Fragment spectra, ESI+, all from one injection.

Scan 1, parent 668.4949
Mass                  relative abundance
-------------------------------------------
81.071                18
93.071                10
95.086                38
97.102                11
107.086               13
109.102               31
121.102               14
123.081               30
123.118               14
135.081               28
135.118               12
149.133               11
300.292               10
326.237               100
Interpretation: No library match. No formula scored well. Fragments with one fitting formula: 149.133 C11H17+, 135.118 C10H15+, 135.081 C9H11O+, 123.118 C9H15+, 123.081 C8H11O+, 121.102 C9H13+, 109.102 C8H13+, 107.086 C8H11+, 97.102 C7H13+, 95.086 C7H11+, 93.071 C7H9+, 81.071 C6H9+. RT 467 s.

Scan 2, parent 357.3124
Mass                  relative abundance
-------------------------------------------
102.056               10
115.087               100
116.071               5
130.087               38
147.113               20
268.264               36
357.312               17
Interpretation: Ion C20H41N2O3+, likely [M+H]+ of C20H40N2O3; structure open. Class: Carboxylic acids and derivatives. Estimated probability 0.97. RT 464 s.
Possible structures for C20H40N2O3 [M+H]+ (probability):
- 0.24 N6-myristoyl lysine, CCCCCCCCCCCCCC(=O)NCCCCC(N)C(=O)O
- 0.13 2,5-diaminopentanoic acid pentadecanoic acid, CCCCCCCCCCCCCCC(=O)NC(CCCN)C(=O)O
- 0.13 Lys-C14:0, CCCCCCCCCCCCCC(=O)NC(CCCCN)C(=O)O
- 0.50 not listed
Peaks:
- m/z 357.312 precursor
- m/z 268.264 C17H34NO+ (C3H7NO2 lost)
- m/z 147.113 C6H15N2O2+
- m/z 130.087 C6H12NO2+
- m/z 116.071 C5H10NO2+
- m/z 115.087 C5H11N2O+
- m/z 102.056 C4H8NO2+

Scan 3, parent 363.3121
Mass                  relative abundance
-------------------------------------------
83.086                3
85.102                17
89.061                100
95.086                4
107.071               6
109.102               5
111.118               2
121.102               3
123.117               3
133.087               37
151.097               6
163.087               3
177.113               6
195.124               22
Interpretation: Tentatively 3,6,9,12-Tetraoxatetracosan-1-ol, CCCCCCCCCCCCOCCOCCOCCOCCO or a related isomer (C20H42O5, [M+H]+). Class: Organooxygen compounds. Estimated probability 0.58. RT 463 s.
Possible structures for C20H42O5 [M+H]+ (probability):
- 0.15 3,6,9,12-Tetraoxatetracosan-1-ol, CCCCCCCCCCCCOCCOCCOCCOCCO
- 0.03 2-[2-[2-[2-(3-methylundecoxy)ethoxy]ethoxy]ethoxy]ethanol, CCCCCCCCC(C)CCOCCOCCOCCOCCO
- 0.82 not listed
Peaks:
- m/z 195.124 C8H19O5+
- m/z 151.097 C6H15O4+
- m/z 109.102 C8H13+
- m/z 107.071 C4H11O3+
- m/z 85.102 C6H13+

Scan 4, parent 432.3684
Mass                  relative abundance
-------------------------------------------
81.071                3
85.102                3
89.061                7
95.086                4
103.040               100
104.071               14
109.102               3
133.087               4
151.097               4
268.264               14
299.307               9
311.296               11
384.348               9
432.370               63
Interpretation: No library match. Candidate ion formulas, none certain: C24H50NO5+, score 0.44. Fragments with one fitting formula: 104.071 C4H10NO2+, 103.040 C4H7O3+, 89.061 C4H9O2+. RT 465 s.

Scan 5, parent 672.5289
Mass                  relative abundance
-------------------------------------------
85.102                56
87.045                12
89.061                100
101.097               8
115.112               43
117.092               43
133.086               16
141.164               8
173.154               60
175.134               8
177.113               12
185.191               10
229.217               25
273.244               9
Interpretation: Ion C34H74NO11+, likely [M+NH4]+ of C34H70O11; structure open. Class: Organooxygen compounds. A better scan would help confirm this. Estimated probability 0.85. RT 463 s.
Possible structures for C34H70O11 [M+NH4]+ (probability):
- 0.13 CCCCOC(C)COC(C)COC(C)COC(C)COC(C)COC(C)COC(C)COC(C)COC(C)COC(C)CO
- 0.10 CCCCOCC(C)OCC(C)OCC(C)OCC(C)OCC(C)OCC(C)OCC(C)OCC(C)OCC(C)OCC(C)O (in silico)
- 0.77 not listed
Peaks:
- m/z 273.244 C16H33O3+
- m/z 229.217 C14H29O2+
- m/z 185.191 C12H25O+
- m/z 177.113 C8H17O4+
- m/z 175.134 C9H19O3+
- m/z 173.154 C10H21O2+
- m/z 141.164 C10H21+
- m/z 133.086 C6H13O3+
- m/z 117.092 C6H13O2+
- m/z 115.112 C7H15O+
- m/z 101.097 C6H13O+
- m/z 89.061 C4H9O2+
- m/z 87.045 C4H7O2+
- m/z 85.102 C6H13+

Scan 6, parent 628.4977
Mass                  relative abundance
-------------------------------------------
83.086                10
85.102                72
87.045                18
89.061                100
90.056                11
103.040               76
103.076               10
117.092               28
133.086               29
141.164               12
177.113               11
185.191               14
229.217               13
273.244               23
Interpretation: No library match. No formula scored well. Fragments with one fitting formula: 141.164 C10H21+, 133.086 C6H13O3+, 117.092 C6H13O2+, 103.076 C5H11O2+, 103.040 C4H7O3+, 90.056 C3H8NO2+, 89.061 C4H9O2+, 87.045 C4H7O2+, 85.102 C6H13+, 83.086 C6H11+. RT 466 s.

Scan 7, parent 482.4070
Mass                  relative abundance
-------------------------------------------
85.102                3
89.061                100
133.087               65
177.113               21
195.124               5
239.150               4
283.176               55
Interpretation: Ion C25H56NO7+, likely [M+NH4]+ of C25H52O7; structure open. Class: Organooxygen compounds. Estimated probability 0.89. RT 468 s.
Possible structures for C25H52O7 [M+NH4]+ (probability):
- 0.27 CCCCCCCCCCCCCOCCOCCOCCOCCOCCOCCO
- 0.08 CCCCCCCCCCCC(C)OCCOCCOCCOCCOCCOCCO (in silico)
- 0.65 not listed
Peaks:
- m/z 283.176 C12H27O7+
- m/z 239.150 C10H23O6+
- m/z 195.124 C8H19O5+

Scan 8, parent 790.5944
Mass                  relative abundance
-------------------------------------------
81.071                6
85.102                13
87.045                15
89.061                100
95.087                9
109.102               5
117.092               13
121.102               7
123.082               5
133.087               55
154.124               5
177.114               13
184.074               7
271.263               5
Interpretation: Ion C39H84NO14+, likely [M+NH4]+ of C39H80O14; structure open. Estimated probability 0.80. RT 466 s.
Possible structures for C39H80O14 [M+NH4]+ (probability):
- 0.45 CCCCCCCCCCCCCOCCOCCOCCOCCOCCOCCOCCOCCOCCOCCOCCOCCOCCO
- 0.05 CC(C)CCCCCCCCCCOCCOCCOCCOCCOCCOCCOCCOCCOCCOCCOCCOCCOCCO
- 0.50 not listed
Peaks:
- m/z 177.114 C8H17O4+
- m/z 154.124 C9H16NO+
- m/z 133.087 C6H13O3+
- m/z 123.082 C8H11O+
- m/z 121.102 C9H13+
- m/z 117.092 C6H13O2+
- m/z 109.102 C8H13+
- m/z 95.087 C7H11+
- m/z 89.061 C4H9O2+
- m/z 87.045 C4H7O2+
- m/z 85.102 C6H13+
- m/z 81.071 C6H9+

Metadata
Organisms in the study include: Epicoccum, Bacillus
Acquired on: Q Exactive
Preparation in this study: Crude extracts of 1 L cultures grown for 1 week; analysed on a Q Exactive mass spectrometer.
Material: crude extract of culture
Time: 1 week
Data set: Florida Citrus Strains crude extracts - 02212020
